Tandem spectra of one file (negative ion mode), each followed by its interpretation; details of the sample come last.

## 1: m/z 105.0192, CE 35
59.0135: 100.0 (C2H3O2- loss of CH2O2)
Result: Tentative composition C3H5O4-. Estimated probability 0.89. It comes off at 797 s.

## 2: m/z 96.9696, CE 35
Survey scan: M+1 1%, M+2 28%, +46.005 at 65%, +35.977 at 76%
60.9928: 100.0 (CHO3- loss of HCl), 78.9587: 89.2 (CClO2- loss of H2O), 57.0105: 10.7, 84.9928: 10.0, 82.8834: 8.3
Result: Composition CH2ClO3-; not identified further. This scan alone may not settle the call. Estimated probability 0.91. It comes off at 794 s.

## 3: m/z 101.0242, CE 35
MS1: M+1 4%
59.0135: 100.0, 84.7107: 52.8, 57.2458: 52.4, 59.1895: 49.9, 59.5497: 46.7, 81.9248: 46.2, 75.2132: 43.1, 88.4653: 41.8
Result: Composition C4H5O3-; not identified further. This scan alone may not settle the call. Some main peaks are unassigned, so the spectrum may be mixed. It comes off at 796 s.

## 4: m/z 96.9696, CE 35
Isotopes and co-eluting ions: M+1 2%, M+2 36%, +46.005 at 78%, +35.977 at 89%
60.9928: 100.0 (CHO3- loss of HCl), 78.9587: 71.9 (CClO2- loss of H2O), 74.0514: 9.0, 91.3915: 7.7, 86.1934: 7.7, 56.1130: 7.6, 84.5587: 7.0, 68.6448: 7.0, 72.7379: 6.8, 77.8550: 6.5
Result: Composition CH2ClO3-; not identified further. This scan alone may not settle the call. Estimated probability 0.91. It comes off at 800 s.

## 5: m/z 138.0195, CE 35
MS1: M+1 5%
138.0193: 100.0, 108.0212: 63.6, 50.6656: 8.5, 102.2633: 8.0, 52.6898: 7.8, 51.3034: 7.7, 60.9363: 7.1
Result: Composition C6H4NO3-; not identified further. This scan alone may not settle the call. It comes off at 796 s.

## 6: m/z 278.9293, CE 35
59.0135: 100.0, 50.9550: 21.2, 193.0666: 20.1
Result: Reads as salt cluster ion (C4H6O8ClNaK-). This scan alone may not settle the call. Estimated probability 0.94. It comes off at 799 s.

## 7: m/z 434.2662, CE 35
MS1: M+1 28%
374.2441: 100.0 (C21H32N3O3- loss of C2H4O2), 59.0134: 8.6 (C2H3O2-), 375.2478: 6.8, 238.9105: 5.2, 413.4903: 4.4, 343.1245: 4.1, 398.7245: 4.1, 352.2246: 4.0, 227.9668: 3.9, 277.8807: 3.9, 329.1445: 3.6, 314.9402: 3.5, 120.1519: 3.5, 50.0810: 3.5
Result: Tentative composition C23H36N3O5-. This scan alone may not settle the call. Estimated probability 0.71. It comes off at 802 s.

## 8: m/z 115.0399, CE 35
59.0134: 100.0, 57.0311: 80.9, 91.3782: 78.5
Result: Composition C5H7O3-; not identified further. This scan alone may not settle the call. Some main peaks are unassigned, so the spectrum may be mixed. The spectrum may be mixed. It comes off at 794 s.

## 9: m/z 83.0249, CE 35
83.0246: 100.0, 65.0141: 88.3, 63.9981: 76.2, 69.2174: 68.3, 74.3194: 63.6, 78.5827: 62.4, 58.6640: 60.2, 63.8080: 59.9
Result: Tentative composition C3H3N2O-. This scan alone may not settle the call. Some main peaks are unassigned, so the spectrum may be mixed. It comes off at 797 s.

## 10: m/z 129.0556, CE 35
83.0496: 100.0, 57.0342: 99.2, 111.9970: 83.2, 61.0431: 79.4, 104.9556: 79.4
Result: Tentative composition C6H9O3-. Some main peaks are unassigned, so the spectrum may be mixed. It comes off at 793 s.

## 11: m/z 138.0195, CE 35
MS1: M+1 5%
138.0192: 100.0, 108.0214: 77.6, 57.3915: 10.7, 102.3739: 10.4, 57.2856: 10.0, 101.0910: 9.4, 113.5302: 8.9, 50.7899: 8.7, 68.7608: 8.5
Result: Likely formula C6H5NO3 ([M-H]-, ion C6H4NO3-). It comes off at 802 s.

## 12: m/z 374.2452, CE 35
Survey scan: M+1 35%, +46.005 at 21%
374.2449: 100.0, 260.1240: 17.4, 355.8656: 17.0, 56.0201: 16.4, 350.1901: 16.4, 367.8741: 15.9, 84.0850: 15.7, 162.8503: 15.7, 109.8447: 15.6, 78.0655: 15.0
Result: Tentative composition C21H32N3O3-. This ion alone may not settle the call. Some main peaks are unassigned, so the spectrum may be mixed. It comes off at 797 s.

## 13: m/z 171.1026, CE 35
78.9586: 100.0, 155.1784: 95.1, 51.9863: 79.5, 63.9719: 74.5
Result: Tentative composition C9H15O3-. This scan alone may not settle the call. Some main peaks are unassigned, so the spectrum may be mixed. It comes off at 793 s.

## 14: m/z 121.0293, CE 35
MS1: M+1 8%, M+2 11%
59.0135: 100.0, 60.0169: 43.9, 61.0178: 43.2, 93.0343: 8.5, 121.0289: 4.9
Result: Likely formula C7H6O2 ([M-H]-, ion C7H5O2-). It comes off at 793 s.

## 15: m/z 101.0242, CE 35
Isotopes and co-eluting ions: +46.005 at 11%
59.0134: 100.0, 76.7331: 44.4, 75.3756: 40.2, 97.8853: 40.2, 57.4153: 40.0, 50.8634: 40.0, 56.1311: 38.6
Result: Composition C4H5O3-; not identified further. This scan alone may not settle the call. Some main peaks are unassigned, so the spectrum may be mixed. It comes off at 802 s.

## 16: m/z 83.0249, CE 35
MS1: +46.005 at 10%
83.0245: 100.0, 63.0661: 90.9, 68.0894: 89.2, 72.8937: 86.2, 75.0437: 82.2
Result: Tentative composition C3H3N2O-. This scan alone may not settle the call. Some main peaks are unassigned, so the spectrum may be mixed. It comes off at 802 s.

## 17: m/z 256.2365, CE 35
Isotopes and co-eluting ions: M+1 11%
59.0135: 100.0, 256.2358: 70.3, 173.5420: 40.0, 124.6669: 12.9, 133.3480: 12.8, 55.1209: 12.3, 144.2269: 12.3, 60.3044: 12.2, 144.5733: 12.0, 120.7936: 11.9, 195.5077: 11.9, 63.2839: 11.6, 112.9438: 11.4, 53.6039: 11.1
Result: Composition C16H31O2-; not identified further. The selected precursor is its M+1 isotope peak. It comes off at 802 s.

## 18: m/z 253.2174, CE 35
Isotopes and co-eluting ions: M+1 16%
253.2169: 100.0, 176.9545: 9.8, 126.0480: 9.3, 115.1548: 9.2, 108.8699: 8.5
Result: Tentative composition C16H29O2-. It comes off at 795 s.

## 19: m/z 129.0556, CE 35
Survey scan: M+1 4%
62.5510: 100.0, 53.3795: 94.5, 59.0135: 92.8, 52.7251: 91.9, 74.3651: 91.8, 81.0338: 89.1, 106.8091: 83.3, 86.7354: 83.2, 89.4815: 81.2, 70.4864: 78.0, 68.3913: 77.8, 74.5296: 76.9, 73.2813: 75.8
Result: Composition C6H9O3-; not identified further. This scan alone may not settle the call. Some main peaks are unassigned, so the spectrum may be mixed. It comes off at 801 s.

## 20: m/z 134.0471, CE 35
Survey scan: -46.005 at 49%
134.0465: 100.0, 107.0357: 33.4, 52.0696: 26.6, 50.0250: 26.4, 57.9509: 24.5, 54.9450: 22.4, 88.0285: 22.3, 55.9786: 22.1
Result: Tentative composition C5H4N5-. Some main peaks are unassigned, so the spectrum may be mixed. It comes off at 802 s.

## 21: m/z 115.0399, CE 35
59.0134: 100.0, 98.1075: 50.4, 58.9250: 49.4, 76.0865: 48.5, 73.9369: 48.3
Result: Tentative composition C5H7O3-. This scan alone may not settle the call. Some main peaks are unassigned, so the spectrum may be mixed. The spectrum may be mixed. It comes off at 799 s.

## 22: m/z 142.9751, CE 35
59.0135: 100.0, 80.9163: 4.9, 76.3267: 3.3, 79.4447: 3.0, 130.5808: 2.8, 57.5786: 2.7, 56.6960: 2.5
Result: Tentative composition C2H4ClO5-. This ion alone may not settle the call. Estimated probability 0.73. The spectrum may be mixed. It comes off at 803 s.

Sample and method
Source: Vibrio cholerae
MS platform: Thermo Fusion Orbitrap
This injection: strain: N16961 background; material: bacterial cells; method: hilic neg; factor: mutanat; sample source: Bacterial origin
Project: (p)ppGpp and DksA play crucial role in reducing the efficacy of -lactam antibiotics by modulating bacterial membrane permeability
